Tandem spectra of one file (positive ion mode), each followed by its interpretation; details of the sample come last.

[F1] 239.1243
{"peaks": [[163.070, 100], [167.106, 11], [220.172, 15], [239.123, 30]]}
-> Ion formula C13H19O4+; adduct and structure open. This scan alone may not settle the call. Much of the strong signal is not assigned to this ion. It comes off at 7.2 min.

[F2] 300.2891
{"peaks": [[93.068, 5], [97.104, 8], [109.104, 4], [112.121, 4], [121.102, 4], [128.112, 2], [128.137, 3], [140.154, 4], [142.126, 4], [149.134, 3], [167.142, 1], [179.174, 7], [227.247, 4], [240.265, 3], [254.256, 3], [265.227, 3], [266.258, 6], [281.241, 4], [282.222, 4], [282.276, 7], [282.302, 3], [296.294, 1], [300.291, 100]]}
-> Ion formula probably C18H38NO2+. It comes off at 7.2 min.

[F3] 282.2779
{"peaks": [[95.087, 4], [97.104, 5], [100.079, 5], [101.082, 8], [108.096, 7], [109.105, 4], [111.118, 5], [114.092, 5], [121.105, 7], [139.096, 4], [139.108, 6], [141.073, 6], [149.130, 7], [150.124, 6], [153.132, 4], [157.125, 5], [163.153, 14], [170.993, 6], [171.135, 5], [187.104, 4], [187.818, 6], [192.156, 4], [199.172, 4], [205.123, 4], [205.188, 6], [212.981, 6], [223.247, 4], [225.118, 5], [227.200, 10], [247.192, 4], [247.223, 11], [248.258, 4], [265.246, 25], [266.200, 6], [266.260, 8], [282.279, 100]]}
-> Ion formula probably C18H36NO+. This scan alone may not settle the call. It comes off at 7.2 min.

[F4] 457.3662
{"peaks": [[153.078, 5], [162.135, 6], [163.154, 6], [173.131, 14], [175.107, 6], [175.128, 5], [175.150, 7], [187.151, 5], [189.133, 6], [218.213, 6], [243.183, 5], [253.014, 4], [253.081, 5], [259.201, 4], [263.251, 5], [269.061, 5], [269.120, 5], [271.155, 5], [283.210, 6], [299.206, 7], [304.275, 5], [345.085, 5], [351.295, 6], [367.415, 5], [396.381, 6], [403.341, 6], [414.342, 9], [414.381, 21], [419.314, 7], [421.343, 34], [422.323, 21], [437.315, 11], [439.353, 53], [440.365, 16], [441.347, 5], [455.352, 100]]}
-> Ion formula C30H49O3+; adduct and structure open. It comes off at 7.3 min.

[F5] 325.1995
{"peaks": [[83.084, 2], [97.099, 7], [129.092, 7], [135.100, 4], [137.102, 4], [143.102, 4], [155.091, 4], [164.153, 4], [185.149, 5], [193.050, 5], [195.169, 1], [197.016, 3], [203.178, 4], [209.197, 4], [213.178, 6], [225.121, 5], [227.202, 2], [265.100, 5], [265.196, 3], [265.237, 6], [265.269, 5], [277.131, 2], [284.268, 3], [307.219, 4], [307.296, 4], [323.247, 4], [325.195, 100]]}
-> Low-mass fragments fit 135.100 C6H15O3+, 97.099 C7H13+, 83.084 C6H11+. It comes off at 7.3 min.

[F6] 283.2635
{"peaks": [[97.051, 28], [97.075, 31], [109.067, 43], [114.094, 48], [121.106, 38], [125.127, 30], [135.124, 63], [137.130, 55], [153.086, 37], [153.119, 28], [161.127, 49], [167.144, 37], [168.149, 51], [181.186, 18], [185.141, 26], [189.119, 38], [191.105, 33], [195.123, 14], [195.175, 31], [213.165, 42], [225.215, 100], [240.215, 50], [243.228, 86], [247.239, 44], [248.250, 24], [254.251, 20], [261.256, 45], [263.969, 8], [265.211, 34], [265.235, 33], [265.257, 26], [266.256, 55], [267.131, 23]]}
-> Ion formula probably C18H35O2+. Much of the strong signal is not assigned to this ion. It comes off at 7.3 min.

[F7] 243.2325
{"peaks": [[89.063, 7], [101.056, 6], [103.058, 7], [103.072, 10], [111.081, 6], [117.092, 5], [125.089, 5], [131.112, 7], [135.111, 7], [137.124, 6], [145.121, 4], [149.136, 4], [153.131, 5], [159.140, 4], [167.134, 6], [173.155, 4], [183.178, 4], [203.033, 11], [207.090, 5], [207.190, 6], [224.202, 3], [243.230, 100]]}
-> Ion formula probably C15H31O2+. It comes off at 7.3 min.

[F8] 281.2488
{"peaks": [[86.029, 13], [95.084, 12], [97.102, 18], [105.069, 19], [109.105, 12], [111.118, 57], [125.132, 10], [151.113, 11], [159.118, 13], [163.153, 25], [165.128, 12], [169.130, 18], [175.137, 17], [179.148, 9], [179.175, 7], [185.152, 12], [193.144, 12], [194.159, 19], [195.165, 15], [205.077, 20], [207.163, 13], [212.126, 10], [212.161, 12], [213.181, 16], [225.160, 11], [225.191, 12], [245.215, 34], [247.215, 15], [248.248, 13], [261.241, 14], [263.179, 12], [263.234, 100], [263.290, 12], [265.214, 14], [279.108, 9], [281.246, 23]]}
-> Ion formula probably C18H33O2+. It comes off at 7.3 min.

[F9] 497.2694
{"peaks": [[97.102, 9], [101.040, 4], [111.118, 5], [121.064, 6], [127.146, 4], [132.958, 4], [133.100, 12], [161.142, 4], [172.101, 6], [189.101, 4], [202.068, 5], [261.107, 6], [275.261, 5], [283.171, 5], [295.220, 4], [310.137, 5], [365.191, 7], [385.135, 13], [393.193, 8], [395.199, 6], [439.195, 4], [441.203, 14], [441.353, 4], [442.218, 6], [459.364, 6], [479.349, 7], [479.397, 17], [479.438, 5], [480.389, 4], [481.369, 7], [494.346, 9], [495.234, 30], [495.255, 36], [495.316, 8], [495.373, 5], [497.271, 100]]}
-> Low-mass fragments fit 111.118 C8H15+, 97.102 C7H13+. It comes off at 7.3 min.

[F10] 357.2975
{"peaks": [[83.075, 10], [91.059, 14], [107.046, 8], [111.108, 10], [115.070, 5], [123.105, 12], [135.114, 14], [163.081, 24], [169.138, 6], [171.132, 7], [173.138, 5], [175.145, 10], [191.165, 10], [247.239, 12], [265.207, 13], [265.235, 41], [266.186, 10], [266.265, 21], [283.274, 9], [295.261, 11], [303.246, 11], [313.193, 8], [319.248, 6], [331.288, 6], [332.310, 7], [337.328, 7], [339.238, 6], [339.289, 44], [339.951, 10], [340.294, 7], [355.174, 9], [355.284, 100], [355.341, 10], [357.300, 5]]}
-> Ion formula C21H41O4+; adduct and structure open. This scan alone may not settle the call. It comes off at 7.3 min.

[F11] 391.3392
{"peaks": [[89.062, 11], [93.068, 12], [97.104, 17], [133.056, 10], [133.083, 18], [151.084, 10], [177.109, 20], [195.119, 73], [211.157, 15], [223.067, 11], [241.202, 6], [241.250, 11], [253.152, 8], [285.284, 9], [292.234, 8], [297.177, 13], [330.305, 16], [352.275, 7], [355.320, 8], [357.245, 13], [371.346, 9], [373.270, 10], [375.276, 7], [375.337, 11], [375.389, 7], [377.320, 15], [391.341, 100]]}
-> Ion formula probably C22H47O5+. Much of the strong signal is not assigned to this ion. It comes off at 7.3 min.

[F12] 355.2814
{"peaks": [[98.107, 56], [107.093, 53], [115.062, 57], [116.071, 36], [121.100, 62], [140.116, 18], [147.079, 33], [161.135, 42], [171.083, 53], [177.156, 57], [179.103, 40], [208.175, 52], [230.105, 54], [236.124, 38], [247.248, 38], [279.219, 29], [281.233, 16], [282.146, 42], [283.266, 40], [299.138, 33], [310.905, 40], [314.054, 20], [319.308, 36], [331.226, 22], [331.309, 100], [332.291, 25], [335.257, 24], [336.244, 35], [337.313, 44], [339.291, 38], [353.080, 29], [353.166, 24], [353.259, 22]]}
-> Mass differences fit HCl to 319.308. Low-mass fragments fit 116.071 C5H10NO2+. It comes off at 7.3 min.

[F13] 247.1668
{"peaks": [[124.088, 100, "C6H10N3+ loss of C6H9N3"], [157.057, 15], [247.166, 87, "C12H19N6+ precursor"]]}
-> Ion formula C12H19N6+; adduct and structure open. This scan alone may not settle the call. It comes off at 7.3 min.

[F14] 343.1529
{"peaks": [[105.033, 11, "C7H5O+"], [105.074, 3], [108.084, 3], [123.108, 3], [137.135, 3], [139.118, 3], [161.041, 3], [163.039, 12, "C9H7O3+ loss of C11H16O2"], [163.074, 100, "C10H11O2+ loss of C10H12O3"], [164.058, 4], [164.073, 6], [166.147, 4], [173.090, 3], [183.114, 4], [183.173, 4], [187.028, 4], [189.120, 4], [199.114, 4], [225.175, 3], [227.203, 3], [247.250, 4], [261.252, 2], [284.275, 3], [297.288, 3], [305.180, 3], [305.276, 3], [341.209, 5], [341.284, 11]]}
-> Tentatively Di(propylene glycol) dibenzoate, CC(COCC(C)OC(=O)c1ccccc1)OC(=O)c1ccccc1 (C20H22O5, [M+H]+). Likely class: Benzene and substituted derivatives. This scan alone may not settle the call. It comes off at 7.4 min.
Possible structures for C20H22O5 [M+H]+ (probability): Di(propylene glycol) dibenzoate, CC(COCC(C)OC(=O)c1ccccc1)OC(=O)c1ccccc1, p=0.57; 2-(2-benzoyloxypropoxy)propyl benzoate, CC(COC(=O)c1ccccc1)OCC(C)OC(=O)c1ccccc1, p=0.10; 3-(3-benzoyloxypropoxy)propyl benzoate, O=C(OCCCOCCCOC(=O)c1ccccc1)c1ccccc1, p=0.09; 2-(1-benzoyloxypropan-2-yloxy)propyl benzoate, CC(COC(=O)c1ccccc1)OC(C)COC(=O)c1ccccc1, p=0.08; something else, p=0.16

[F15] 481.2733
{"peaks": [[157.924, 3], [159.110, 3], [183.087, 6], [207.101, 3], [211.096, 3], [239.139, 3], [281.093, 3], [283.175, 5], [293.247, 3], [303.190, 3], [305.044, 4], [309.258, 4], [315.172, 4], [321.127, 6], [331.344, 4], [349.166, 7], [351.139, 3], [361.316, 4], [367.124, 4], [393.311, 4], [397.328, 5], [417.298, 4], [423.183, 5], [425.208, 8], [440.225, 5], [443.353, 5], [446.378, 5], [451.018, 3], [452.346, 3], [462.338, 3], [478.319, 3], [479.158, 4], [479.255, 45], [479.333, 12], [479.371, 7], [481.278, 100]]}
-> Ion formula C24H42NaO8+; adduct and structure open. This ion alone may not settle the call. It comes off at 7.5 min.

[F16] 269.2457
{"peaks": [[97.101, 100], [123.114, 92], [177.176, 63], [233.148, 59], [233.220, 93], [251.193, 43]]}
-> Ion formula probably C17H33O2+. This scan alone may not settle the call. It comes off at 7.5 min.

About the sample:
Source given for the study: environmental samples
Acquired on: maXis
Material: soil swab near human cadaver
Treatment: cadaver decomposition
Method: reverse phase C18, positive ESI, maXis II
Setting: temperate forest facility
Study: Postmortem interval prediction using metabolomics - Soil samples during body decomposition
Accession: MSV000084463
